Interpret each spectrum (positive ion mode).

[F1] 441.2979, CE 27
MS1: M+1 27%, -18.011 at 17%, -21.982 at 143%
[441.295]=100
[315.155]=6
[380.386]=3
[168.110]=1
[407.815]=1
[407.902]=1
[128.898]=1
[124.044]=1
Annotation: Ion formula probably C26H42NaO4+. tR 8.9 min.

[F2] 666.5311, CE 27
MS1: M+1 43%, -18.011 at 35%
[337.271]=100 (C21H37O3+)
[369.261]=50 (C21H37O5+)
[631.489]=39 (C39H67O6+ loss of H2O + NH3)
[277.215]=34 (C18H29O2+)
[351.251]=17 (C21H35O4+)
[295.225]=12 (C18H31O3+)
[95.085]=11 (C7H11+)
[135.116]=10 (C10H15+)
[109.100]=9 (C8H13+)
[81.069]=8 (C6H9+)
[613.480]=8 (C39H65O5+ loss of 2 H2O + NH3)
[121.100]=7 (C9H13+)
[189.110]=6 (C9H17O4+)
[93.069]=6 (C7H9+)
[107.085]=6 (C8H11+)
[531.402]=5
[139.111]=5 (C9H15O+)
[259.204]=5 (C18H27O+)
[97.100]=5 (C7H13+)
[137.132]=5 (C10H17+)
[149.131]=5 (C11H17+)
[491.371]=4 (C30H51O5+)
Annotation: Ion formula probably C39H72NO7+. tR 8.9 min.

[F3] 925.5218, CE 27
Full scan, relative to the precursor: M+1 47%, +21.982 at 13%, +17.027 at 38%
[337.271]=100 (C21H37O3+)
[95.085]=5 (C7H11+)
[599.500]=4 (C39H67O4+)
[81.070]=4 (C6H9+)
[109.101]=3
Annotation: Likely DLCL 36:4, CCCCCC=CC=CCCCCCCCCC(=O)OCC(O)COP(=O)(O)OCC(O)COP(=O)(O)OCC(O)COC(=O)CCCCCCCCC=CC=CCCCCC or a close isomer (C45H82O15P2, [M+H]+). tR 8.9 min.
Structure candidates for C45H82O15P2 [M+H]+, most likely first: 0.40 DLCL 36:4, CCCCCC=CC=CCCCCCCCCC(=O)OCC(O)COP(=O)(O)OCC(O)COP(=O)(O)OCC(O)COC(=O)CCCCCCCCC=CC=CCCCCC; 0.60 other

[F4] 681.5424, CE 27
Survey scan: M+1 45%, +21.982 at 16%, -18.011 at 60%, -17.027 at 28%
[147.076]=100 (C5H11N2O3+)
[129.065]=88 (C5H9N2O2+)
[130.049]=71 (C5H8NO3+)
[279.230]=47 (C18H31O2+)
[261.220]=43 (C18H29O+)
[583.446]=32
[243.209]=21 (C18H27+)
[407.288]=20 (C23H39N2O4+)
[84.044]=18 (C4H6NO+)
[552.329]=16
[296.257]=15 (C18H34NO2+)
[357.198]=15
[613.439]=14
[261.125]=14 (C19H17O+)
[608.389]=12
[390.262]=11
[101.070]=10 (C4H9N2O+)
[149.131]=10 (C11H17+)
[496.266]=8
[257.110]=7
[83.060]=7 (C4H7N2+)
[344.256]=6 (C22H34NO2+)
Annotation: Ion formula probably C39H73N2O7+. Class: Carboxylic acids and derivatives. tR 8.9 min.

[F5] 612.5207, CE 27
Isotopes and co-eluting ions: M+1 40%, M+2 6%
[277.214]=100 (C18H29O2+)
[195.137]=53 (C12H19O2+)
[295.225]=29 (C18H31O3+)
[189.111]=22 (C9H17O4+)
[149.132]=19 (C11H17+)
[213.147]=15 (C12H21O3+)
[279.230]=15 (C18H31O2+)
[265.251]=13 (C18H33O+)
[151.111]=13 (C10H15O+)
[179.142]=12 (C12H19O+)
[81.070]=11 (C6H9+)
[171.100]=10 (C9H15O3+)
[259.204]=10 (C18H27O+)
[125.095]=10 (C8H13O+)
[135.116]=10 (C10H15+)
[95.085]=9 (C7H11+)
[161.131]=9 (C12H17+)
[133.101]=9 (C10H13+)
[159.116]=8 (C12H15+)
[177.126]=8 (C12H17O+)
[97.101]=8 (C7H13+)
[241.193]=8 (C18H25+)
Annotation: Ion C36H70NO6+, likely [M+NH4]+ of C36H66O6; structure open. tR 8.8 min.

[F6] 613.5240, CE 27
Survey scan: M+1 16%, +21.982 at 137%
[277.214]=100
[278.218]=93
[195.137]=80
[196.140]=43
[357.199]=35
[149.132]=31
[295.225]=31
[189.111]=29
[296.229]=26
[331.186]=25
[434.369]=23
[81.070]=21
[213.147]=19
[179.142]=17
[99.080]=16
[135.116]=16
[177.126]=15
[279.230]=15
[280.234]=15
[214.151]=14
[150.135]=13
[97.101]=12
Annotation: Ion C36H70NO6+, likely [M+NH4]+ of C36H66O6; structure open. What was isolated is the M+1 isotope of that ion. tR 8.8 min.

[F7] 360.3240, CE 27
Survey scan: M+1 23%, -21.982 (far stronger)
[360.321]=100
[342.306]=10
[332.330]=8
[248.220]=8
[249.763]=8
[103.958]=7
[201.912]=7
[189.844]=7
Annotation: The ion is C22H43NNaO+. Another ion of the same compound would help confirm this. tR 8.9 min.

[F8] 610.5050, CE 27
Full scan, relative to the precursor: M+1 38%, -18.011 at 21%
[293.209]=100 (C18H29O3+)
[277.214]=46 (C18H29O2+)
[295.225]=38 (C18H31O3+)
[195.137]=34 (C12H19O2+)
[275.199]=32 (C18H27O2+)
[155.106]=31 (C9H15O2+)
[173.116]=30 (C9H17O3+)
[151.111]=19 (C10H15O+)
[149.132]=15 (C11H17+)
[109.101]=13 (C8H13+)
[95.085]=11 (C7H11+)
[189.111]=10 (C9H17O4+)
[161.132]=10 (C12H17+)
[177.126]=9 (C12H17O+)
[213.147]=9 (C12H21O3+)
[133.100]=9 (C10H13+)
[81.069]=8 (C6H9+)
[125.095]=8 (C8H13O+)
[147.116]=8 (C11H15+)
[121.101]=7 (C9H13+)
[135.116]=7 (C10H15+)
[159.116]=7 (C12H15+)
Annotation: Ion C36H68NO6+, likely [M+NH4]+ of C36H64O6; structure open. A better scan would help confirm this. tR 8.8 min.

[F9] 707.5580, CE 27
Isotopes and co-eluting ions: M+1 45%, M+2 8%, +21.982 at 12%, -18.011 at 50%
[147.076]=100 (C5H11N2O3+)
[129.065]=99 (C5H9N2O2+)
[130.049]=83 (C5H8NO3+)
[261.220]=61 (C18H29O+)
[279.230]=40 (C18H31O2+)
[427.254]=27 (C22H37NO7+•)
[243.209]=24 (C18H27+)
[84.044]=24 (C4H6NO+)
[407.288]=21 (C23H39N2O4+)
[296.257]=18 (C18H34NO2+)
[390.262]=15 (C23H36NO4+)
[101.070]=14 (C4H9N2O+)
[102.054]=12 (C4H8NO2+)
[357.198]=11
[83.060]=10 (C4H7N2+)
[344.256]=9 (C22H34NO2+)
[163.147]=8 (C12H19+)
[327.229]=8 (C22H31O2+)
[425.298]=8 (C23H41N2O5+)
[135.116]=7 (C10H15+)
[149.132]=7 (C11H17+)
[95.085]=7 (C7H11+)
Annotation: Ion formula probably C41H75N2O7+. tR 8.9 min.

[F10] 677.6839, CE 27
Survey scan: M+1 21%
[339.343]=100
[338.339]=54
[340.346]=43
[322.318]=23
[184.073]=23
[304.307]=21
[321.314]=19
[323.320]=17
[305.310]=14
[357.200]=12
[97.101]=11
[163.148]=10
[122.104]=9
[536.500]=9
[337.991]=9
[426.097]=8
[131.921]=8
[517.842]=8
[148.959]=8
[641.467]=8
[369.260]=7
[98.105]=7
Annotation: Ion formula probably C44H87N2O2+. What was isolated is the M+2 isotope of that ion. tR 8.9 min.

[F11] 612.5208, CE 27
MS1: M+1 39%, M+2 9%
[195.137]=100 (C12H19O2+)
[277.214]=86 (C18H29O2+)
[295.225]=68 (C18H31O3+)
[149.132]=29 (C11H17+)
[433.365]=27
[213.147]=25 (C12H21O3+)
[151.111]=15 (C10H15O+)
[177.126]=14 (C12H17O+)
[159.116]=12 (C12H15+)
[135.116]=12 (C10H15+)
[167.069]=12 (C9H11O3+)
[259.204]=11 (C18H27O+)
[81.069]=11 (C6H9+)
[189.111]=10 (C9H17O4+)
[265.251]=9 (C18H33O+)
[161.131]=9 (C12H17+)
[133.100]=9 (C10H13+)
[279.230]=9 (C18H31O2+)
[179.142]=9 (C12H19O+)
[95.085]=8 (C7H11+)
[130.049]=7
[99.080]=7 (C6H11O+)
Annotation: Ion C36H70NO6+, likely [M+NH4]+ of C36H66O6; structure open. tR 8.9 min.

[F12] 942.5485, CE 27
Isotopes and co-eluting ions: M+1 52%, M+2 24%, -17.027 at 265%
[337.271]=100 (C21H37O3+)
[599.501]=7 (C39H67O4+)
[95.085]=3
[81.069]=2
Annotation: Ion formula probably C45H86NO15P2+. Another ion of the same compound would help confirm this. tR 8.9 min.

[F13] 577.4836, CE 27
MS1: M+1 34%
[277.214]=100 (C18H29O2+)
[295.225]=76 (C18H31O3+)
[151.111]=30 (C10H15O+)
[265.251]=21 (C18H33O+)
[95.085]=20 (C7H11+)
[135.116]=19 (C10H15+)
[81.070]=19 (C6H9+)
[259.204]=18 (C18H27O+)
[163.111]=17 (C11H15O+)
[161.132]=16 (C12H17+)
[89.059]=14
[133.085]=13
[179.142]=12 (C12H19O+)
[133.100]=12 (C10H13+)
[109.100]=12 (C8H13+)
[97.100]=12 (C7H13+)
[149.131]=11 (C11H17+)
[99.080]=11 (C6H11O+)
[189.111]=10 (C9H17O4+)
[83.085]=9 (C6H11+)
[559.470]=9 (C36H63O4+ loss of H2O)
[165.126]=9 (C11H17O+)
Annotation: Ion formula probably C36H65O5+. tR 8.9 min.

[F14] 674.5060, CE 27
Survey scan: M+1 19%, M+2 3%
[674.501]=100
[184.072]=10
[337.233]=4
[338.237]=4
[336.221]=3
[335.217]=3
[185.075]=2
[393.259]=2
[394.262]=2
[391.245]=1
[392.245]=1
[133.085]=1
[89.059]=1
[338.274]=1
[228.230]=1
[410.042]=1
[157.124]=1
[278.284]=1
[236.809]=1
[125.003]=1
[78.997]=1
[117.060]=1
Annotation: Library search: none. Formula: undetermined. Low-mass fragments fit 133.085 C6H13O3+, 89.059 C4H9O2+. tR 8.9 min.

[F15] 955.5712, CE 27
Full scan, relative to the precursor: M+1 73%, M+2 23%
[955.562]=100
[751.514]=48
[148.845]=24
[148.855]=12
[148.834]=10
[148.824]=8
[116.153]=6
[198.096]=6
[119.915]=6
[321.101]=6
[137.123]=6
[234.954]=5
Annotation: Ion formula probably C56H84KO10+. Another ion of the same compound would help confirm this. tR 8.9 min.

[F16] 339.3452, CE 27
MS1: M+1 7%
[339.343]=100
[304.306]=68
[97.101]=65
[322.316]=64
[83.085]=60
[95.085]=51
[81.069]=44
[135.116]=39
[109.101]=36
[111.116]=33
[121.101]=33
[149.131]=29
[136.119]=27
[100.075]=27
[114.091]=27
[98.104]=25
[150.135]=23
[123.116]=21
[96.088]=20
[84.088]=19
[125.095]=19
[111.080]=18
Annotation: The ion is C22H44NO+. What was isolated is the M+1 isotope of that ion. tR 8.9 min.

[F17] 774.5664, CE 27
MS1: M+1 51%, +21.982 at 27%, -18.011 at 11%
[184.072]=100 (C5H15NO4P+)
[756.548]=4
[86.096]=3
[185.076]=2
Annotation: Ion C42H81NO9P+, likely [M+H]+ of C42H80NO9P; structure open. Class: Glycerophospholipids. tR 8.9 min.

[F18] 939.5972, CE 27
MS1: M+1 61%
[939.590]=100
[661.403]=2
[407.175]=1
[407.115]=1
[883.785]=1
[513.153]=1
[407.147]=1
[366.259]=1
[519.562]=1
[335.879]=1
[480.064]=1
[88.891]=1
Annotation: Ion formula probably C56H84NaO10+. A better scan would help confirm this. tR 8.9 min.

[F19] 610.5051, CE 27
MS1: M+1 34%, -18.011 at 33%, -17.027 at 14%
[293.209]=100 (C18H29O3+)
[275.199]=53 (C18H27O2+)
[277.214]=44 (C18H29O2+)
[295.225]=32 (C18H31O3+)
[195.137]=24 (C12H19O2+)
[155.106]=22 (C9H15O2+)
[173.116]=22 (C9H17O3+)
[151.111]=17 (C10H15O+)
[81.070]=16 (C6H9+)
[95.085]=15 (C7H11+)
[149.131]=14 (C11H17+)
[109.101]=14 (C8H13+)
[147.116]=13 (C11H15+)
[133.100]=12 (C10H13+)
[177.126]=11 (C12H17O+)
[97.101]=10 (C7H13+)
[161.132]=10 (C12H17+)
[121.100]=10 (C9H13+)
[211.132]=10 (C12H19O3+)
[207.137]=10 (C13H19O2+)
[259.204]=10 (C18H27O+)
[125.095]=10 (C8H13O+)
Annotation: Ion C36H68NO6+, likely [M+NH4]+ of C36H64O6; structure open. A better scan would help confirm this. tR 9.0 min.

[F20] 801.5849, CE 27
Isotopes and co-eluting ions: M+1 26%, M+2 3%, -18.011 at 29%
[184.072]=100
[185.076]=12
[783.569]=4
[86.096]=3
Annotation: Probably PC 36:3;O, C44H82NO9P, as [M+H]+. What was isolated is the M+1 isotope of that ion. tR 8.9 min.

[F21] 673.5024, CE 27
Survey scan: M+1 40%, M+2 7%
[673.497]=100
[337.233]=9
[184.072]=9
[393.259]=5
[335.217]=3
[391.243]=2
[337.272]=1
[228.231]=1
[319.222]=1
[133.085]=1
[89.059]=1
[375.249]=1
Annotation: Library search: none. Candidate ion formulas, none certain: C39H70NaO7+ (score 0.15, explains 95%). Low-mass fragments fit 133.085 C6H13O3+, 89.059 C4H9O2+. tR 8.9 min.

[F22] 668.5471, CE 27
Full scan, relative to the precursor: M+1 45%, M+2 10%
[337.271]=100 (C21H37O3+)
[353.266]=41 (C21H37O4+)
[615.495]=41 (C39H67O5+ loss of 2 H2O + NH3)
[279.230]=30 (C18H31O2+)
[339.287]=23 (C21H39O3+)
[633.506]=21 (C39H69O6+ loss of H2O + NH3)
[261.219]=16 (C18H29O+)
[371.278]=14 (C21H39O5+)
[227.126]=13 (C12H19O4+)
[95.085]=13 (C7H11+)
[109.101]=12 (C8H13+)
[81.069]=10 (C6H9+)
[277.214]=9
[123.116]=8 (C9H15+)
[351.250]=8 (C21H35O4+)
[243.209]=8 (C18H27+)
[135.116]=7 (C10H15+)
[263.235]=7 (C18H31O+)
[335.255]=7 (C21H35O3+)
[149.131]=6 (C11H17+)
[137.132]=5 (C10H17+)
[163.147]=5 (C12H19+)
Annotation: Ion formula probably C39H74NO7+. tR 8.9 min.

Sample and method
Species: Helicoverpa armigera
Instrument: Thermo Fusion Tribrid Orbitrap
Sample: treatment: artificial diet with rCanPI-7 protease inhibitor; material: whole larvae; medium: artificial diet; time: early response (0.5-6 h); method: positive mode; chromatography: Reversed phase; ACQUITY UPLC HSS T3 (100 x 2.1mm,1.8um)
Data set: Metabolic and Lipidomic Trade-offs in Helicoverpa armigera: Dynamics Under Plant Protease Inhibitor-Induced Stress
